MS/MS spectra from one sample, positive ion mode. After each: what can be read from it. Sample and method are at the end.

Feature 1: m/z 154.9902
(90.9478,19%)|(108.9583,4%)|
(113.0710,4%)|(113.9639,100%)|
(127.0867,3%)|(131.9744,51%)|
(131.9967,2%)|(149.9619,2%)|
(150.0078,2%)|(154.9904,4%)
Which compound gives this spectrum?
Reads as inorganic or metal-containing ion. It comes off at 243 s.

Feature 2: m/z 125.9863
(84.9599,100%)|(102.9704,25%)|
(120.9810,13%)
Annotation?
Reads as calcium adduct ion (CaC3H4NO2+). It comes off at 243 s.

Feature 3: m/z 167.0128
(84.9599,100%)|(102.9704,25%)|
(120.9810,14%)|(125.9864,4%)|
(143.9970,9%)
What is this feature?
Reads as inorganic or metal-containing ion. It comes off at 244 s.

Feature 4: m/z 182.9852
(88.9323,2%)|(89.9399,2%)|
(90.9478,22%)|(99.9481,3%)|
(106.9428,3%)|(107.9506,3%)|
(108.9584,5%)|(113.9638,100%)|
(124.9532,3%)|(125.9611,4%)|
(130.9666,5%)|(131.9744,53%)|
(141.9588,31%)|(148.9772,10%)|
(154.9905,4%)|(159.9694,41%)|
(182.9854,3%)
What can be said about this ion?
Reads as iron adduct ion (FeC5H7N2O2+). It comes off at 244 s.

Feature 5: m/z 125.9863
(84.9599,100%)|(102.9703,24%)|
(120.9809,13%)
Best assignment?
Reads as calcium adduct ion (CaC3H4NO2+). It comes off at 249 s.

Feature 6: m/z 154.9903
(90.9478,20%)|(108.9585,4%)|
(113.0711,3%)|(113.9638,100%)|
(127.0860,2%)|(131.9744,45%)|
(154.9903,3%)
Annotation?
Reads as inorganic or metal-containing ion. It comes off at 249 s.

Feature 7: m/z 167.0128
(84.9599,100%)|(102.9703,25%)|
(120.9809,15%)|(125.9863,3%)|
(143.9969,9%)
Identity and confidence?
Reads as inorganic or metal-containing ion. It comes off at 250 s.

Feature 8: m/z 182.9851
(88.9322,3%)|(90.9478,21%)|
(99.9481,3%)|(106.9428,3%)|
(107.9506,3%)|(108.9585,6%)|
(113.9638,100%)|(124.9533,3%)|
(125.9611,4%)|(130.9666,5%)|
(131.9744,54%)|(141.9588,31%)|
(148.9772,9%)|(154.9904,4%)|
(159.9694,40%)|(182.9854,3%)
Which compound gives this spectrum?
Reads as iron adduct ion (FeC5H7N2O2+). It comes off at 250 s.

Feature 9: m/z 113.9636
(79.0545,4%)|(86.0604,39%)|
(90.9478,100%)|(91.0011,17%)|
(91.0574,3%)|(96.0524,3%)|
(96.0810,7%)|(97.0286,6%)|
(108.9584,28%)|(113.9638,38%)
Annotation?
Formula: undetermined. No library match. It comes off at 251 s.

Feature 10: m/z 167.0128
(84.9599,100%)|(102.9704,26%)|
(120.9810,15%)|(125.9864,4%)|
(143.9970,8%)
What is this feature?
Reads as inorganic or metal-containing ion. It comes off at 256 s.

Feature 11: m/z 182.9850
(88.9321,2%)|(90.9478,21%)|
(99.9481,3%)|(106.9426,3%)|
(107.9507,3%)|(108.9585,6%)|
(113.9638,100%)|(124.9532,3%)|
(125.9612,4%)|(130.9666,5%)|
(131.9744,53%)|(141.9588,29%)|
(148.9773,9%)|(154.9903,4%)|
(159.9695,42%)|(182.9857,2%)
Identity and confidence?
Reads as iron adduct ion (FeC5H7N2O2+). It comes off at 256 s.

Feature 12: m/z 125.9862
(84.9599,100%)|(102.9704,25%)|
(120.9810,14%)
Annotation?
Reads as calcium adduct ion (CaC3H4NO2+). It comes off at 257 s.

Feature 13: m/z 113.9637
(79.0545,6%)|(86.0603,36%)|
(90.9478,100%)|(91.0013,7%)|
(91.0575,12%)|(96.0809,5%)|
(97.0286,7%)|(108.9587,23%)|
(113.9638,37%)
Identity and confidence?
Formula: undetermined. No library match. It comes off at 260 s.

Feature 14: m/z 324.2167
(81.0700,5%) C6H9+|(84.0813,5%)|
(123.1166,6%) C9H15+|(143.0816,7%)|
(144.0448,29%)|(163.0757,100%) C10H11O2+|
(191.1070,5%) C12H15O2+|(205.1229,79%) C13H17O2+|
(211.1443,7%)|(282.0764,7%)|
(283.1585,25%)|(301.1684,18%)|
(324.2189,75%) C18H30NO4+ precursor
Annotation?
Best ion formula, uncertain: C18H30NO4+. It comes off at 261 s.

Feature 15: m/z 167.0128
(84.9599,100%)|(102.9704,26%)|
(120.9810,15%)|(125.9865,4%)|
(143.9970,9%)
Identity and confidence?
Reads as inorganic or metal-containing ion. It comes off at 262 s.

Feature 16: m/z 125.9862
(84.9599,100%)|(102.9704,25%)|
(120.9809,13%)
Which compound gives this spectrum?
Reads as calcium adduct ion (CaC3H4NO2+). It comes off at 265 s.

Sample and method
Organism: Homo sapiens
Mass spectrometer: Q Exactive
Sample: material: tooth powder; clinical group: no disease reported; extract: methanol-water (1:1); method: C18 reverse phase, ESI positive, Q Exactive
Project: phase2 1000 teeth
